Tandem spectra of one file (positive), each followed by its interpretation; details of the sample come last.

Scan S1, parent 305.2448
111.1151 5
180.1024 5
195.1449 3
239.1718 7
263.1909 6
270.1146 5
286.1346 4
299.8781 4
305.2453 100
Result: Composition C18H34NaO2+; not identified further. This ion alone may not settle the call. tR 10.5 min.

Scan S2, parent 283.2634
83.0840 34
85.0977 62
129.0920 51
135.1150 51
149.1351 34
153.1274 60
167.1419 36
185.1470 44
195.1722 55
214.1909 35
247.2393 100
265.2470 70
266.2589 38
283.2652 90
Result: Low-mass fragments fit 153.1274 C10H17O+. tR 10.5 min.

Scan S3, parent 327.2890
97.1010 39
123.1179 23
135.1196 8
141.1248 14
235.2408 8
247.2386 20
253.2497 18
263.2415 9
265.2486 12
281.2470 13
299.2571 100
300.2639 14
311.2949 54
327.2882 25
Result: Ion formula probably C20H39O3+. A better scan would help confirm this. Estimated probability 0.81. tR 10.6 min.
Peak formulas, by exact mass: 97.1010 = C7H13+; 235.2408 = C17H31+; 281.2470 = C18H33O2+; 299.2571 = C18H35O3+; 327.2882 = C20H39O3+ precursor

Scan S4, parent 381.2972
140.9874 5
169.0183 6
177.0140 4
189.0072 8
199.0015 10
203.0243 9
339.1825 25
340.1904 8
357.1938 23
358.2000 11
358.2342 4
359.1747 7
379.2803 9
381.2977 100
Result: Ion formula probably C21H42NaO4+. A better scan would help confirm this. tR 10.6 min.

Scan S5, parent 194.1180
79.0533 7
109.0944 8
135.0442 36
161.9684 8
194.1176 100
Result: Ion formula probably C11H16NO2+. Estimated probability 0.89. tR 10.6 min.
Peak formulas, by exact mass: 79.0533 = C6H7+; 135.0442 = C8H7O2+; 194.1176 = C11H16NO2+ precursor

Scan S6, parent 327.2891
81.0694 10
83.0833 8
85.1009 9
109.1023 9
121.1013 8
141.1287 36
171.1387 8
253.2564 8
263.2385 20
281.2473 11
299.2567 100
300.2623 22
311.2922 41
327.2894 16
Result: Ion formula probably C20H39O3+. A better scan would help confirm this. tR 10.6 min.

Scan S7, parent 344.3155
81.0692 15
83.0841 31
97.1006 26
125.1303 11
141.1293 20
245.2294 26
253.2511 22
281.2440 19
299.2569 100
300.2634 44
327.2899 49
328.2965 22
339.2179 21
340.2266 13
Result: Composition C20H42NO3+; not identified further. A better scan would help confirm this. Estimated probability 0.97. tR 10.6 min.
Structure candidates for C20H38O3 [M+NH4]+, most likely first: 9% ethyl 3-oxooctadecanoate, CCCCCCCCCCCCCCCC(=O)CC(=O)OCC; 4% ethyl 10-oxooctadecanoate, CCCCCCCCC(=O)CCCCCCCCC(=O)OCC; 87% other
Peak formulas, by exact mass: 81.0692 = C6H9+; 97.1006 = C7H13+; 253.2511 = C17H33O+; 299.2569 = C18H35O3+; 327.2899 = C20H39O3+

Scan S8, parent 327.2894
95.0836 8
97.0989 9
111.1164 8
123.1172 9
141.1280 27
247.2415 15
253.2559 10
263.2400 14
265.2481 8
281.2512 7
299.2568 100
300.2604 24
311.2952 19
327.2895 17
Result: Ion formula probably C20H39O3+. A better scan would help confirm this. Estimated probability 0.81. tR 10.6 min.
Peak formulas, by exact mass: 111.1164 = C8H15+; 123.1172 = C9H15+; 141.1280 = C9H17O+; 247.2415 = C18H31+; 299.2568 = C18H35O3+; 327.2895 = C20H39O3+ precursor

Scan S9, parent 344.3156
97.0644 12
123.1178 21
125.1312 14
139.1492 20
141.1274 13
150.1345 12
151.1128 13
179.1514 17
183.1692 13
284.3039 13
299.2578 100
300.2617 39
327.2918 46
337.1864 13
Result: Composition C20H42NO3+; not identified further. tR 10.6 min.

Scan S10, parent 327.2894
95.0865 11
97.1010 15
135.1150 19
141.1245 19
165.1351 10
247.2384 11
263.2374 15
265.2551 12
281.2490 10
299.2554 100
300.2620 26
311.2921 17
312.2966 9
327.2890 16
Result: Ion formula probably C20H39O3+. A better scan would help confirm this. tR 10.6 min.

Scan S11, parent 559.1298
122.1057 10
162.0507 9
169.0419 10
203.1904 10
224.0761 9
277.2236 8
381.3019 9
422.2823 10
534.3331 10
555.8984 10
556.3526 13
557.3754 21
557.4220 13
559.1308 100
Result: Unknown. tR 10.7 min.

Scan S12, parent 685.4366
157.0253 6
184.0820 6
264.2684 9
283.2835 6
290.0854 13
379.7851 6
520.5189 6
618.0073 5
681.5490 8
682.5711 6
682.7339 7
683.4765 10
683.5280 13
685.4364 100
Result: Ion formula probably C42H63NaO4P+. This ion alone may not settle the call. tR 10.7 min.

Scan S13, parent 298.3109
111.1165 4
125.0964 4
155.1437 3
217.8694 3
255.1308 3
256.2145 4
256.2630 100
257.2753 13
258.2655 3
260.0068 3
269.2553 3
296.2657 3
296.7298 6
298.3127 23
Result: Ion C19H40NO+, likely [M+H]+ of C19H39NO; structure open. Estimated probability 0.83. tR 10.8 min.
Peak formulas, by exact mass: 256.2630 = C16H34NO+; 298.3127 = C19H40NO+ precursor

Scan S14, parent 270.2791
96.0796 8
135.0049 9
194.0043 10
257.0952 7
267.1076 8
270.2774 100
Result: Ion formula probably C17H36NO+. A better scan would help confirm this. tR 10.9 min.

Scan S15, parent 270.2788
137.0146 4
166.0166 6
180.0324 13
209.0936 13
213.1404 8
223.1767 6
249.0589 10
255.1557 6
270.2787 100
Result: Ion formula probably C17H36NO+. tR 11.0 min.

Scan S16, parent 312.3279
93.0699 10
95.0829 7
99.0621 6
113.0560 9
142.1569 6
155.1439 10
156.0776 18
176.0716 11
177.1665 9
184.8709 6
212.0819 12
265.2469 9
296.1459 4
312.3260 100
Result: Ion formula probably C20H42NO+. A better scan would help confirm this. tR 11.0 min.

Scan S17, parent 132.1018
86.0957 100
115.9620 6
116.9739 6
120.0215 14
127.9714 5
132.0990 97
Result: Losses from the precursor: CH2O2 to 86.0957. Low-mass fragments fit 86.0957 C5H12N+. Often a marker: 86.0957 (leucine or isoleucine immonium); isomers are possible. Formula candidates: C6H14NO2+ (48% of fragment height). tR 11.0 min.

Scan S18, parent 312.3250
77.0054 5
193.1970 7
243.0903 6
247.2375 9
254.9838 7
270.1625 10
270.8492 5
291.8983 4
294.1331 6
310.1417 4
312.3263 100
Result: Ion formula probably C20H42NO+. A better scan would help confirm this. tR 11.0 min.

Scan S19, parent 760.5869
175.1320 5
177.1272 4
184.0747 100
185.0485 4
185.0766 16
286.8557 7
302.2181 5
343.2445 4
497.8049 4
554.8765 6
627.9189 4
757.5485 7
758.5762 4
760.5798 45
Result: Probably PC 34:1, C42H82NO8P, as [M+H]+. Estimated probability 0.75. tR 11.1 min.
Peak formulas, by exact mass: 175.1320 = C9H19O3+; 177.1272 = C12H17O+; 184.0747 = C12H10NO+

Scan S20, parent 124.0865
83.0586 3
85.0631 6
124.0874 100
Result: Composition C6H10N3+; not identified further. A better scan would help confirm this. Estimated probability 0.90. tR 11.1 min.

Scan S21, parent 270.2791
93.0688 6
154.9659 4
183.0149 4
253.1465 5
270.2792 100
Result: Ion formula probably C17H36NO+. tR 11.1 min.

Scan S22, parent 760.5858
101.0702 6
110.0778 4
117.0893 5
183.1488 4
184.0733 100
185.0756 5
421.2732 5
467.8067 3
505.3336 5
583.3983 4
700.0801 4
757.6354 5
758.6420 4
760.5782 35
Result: Probably PC 34:1, C42H82NO8P, as [M+H]+. Estimated probability 0.75. tR 11.1 min.
Peak formulas, by exact mass: 184.0733 = C5H15NO4P+; 760.5782 = C42H83NO8P+ precursor

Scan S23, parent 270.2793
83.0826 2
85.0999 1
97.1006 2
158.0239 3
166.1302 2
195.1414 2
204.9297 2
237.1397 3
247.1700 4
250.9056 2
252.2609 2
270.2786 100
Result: Ion formula probably C17H36NO+. tR 11.2 min.

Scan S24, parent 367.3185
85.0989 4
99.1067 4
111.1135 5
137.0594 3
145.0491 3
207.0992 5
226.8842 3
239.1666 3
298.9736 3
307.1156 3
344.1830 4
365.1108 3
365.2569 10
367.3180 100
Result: Ion formula probably C21H44NaO3+. A better scan would help confirm this. tR 11.2 min.

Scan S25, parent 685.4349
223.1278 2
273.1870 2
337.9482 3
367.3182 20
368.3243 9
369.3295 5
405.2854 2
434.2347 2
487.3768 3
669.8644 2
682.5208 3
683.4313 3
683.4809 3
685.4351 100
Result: Composition C42H63NaO4P+; not identified further. This ion alone may not settle the call. tR 11.2 min.

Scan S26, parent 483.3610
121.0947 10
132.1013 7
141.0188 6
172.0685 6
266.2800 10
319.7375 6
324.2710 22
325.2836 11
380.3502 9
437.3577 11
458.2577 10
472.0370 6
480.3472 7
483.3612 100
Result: Low-mass fragments fit 141.0188 C6H5O4+. tR 11.2 min.

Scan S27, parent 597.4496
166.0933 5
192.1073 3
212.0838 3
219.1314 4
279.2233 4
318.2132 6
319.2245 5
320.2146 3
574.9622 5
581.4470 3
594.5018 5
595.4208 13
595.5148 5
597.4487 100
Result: Ion formula probably C36H62NaO5+. This ion alone may not settle the call. tR 11.3 min.

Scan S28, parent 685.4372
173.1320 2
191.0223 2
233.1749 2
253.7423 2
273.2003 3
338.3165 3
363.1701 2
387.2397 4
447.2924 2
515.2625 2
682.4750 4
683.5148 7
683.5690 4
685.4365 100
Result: Composition C42H63NaO4P+; not identified further. This ion alone may not settle the call. tR 11.3 min.

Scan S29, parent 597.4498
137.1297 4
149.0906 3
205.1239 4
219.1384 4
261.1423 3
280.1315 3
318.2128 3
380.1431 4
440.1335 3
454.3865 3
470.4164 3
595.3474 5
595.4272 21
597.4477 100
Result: Ion formula probably C36H62NaO5+. This ion alone may not settle the call. tR 11.3 min.

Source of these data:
Sample origin: Mus musculus
MS platform: maXis
Preparation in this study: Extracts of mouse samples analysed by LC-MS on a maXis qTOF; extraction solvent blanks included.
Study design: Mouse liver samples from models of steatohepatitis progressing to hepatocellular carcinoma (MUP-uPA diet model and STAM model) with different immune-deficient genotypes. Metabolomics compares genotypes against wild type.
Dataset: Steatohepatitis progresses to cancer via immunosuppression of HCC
